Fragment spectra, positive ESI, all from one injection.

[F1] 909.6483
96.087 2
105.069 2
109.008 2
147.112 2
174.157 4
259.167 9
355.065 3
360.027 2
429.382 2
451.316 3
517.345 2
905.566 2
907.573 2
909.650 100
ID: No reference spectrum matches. No formula scored well. Low-mass fragments fit 147.112 C6H15N2O2+, 105.069 C8H9+. RT = 471 s

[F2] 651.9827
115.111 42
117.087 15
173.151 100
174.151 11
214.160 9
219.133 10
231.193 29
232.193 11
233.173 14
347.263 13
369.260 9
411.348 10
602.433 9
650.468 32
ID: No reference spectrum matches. No formula scored well. RT = 539 s

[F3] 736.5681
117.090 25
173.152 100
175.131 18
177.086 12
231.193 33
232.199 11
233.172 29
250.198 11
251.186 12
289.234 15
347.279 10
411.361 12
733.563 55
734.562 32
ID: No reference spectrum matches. No formula scored well. RT = 574 s

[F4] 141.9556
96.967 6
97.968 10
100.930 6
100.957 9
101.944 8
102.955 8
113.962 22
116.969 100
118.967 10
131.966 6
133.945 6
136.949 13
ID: Likely inorganic or metal-containing ion. RT = 746 s

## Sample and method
Species: Atta texana
Instrument: maXis
Run details: method: C18 reversed phase LC, maXis Q-TOF, ESI positive; setting: fungus garden layer B; extract: dichloromethane-methanol (2:1); material: fungus garden
Study: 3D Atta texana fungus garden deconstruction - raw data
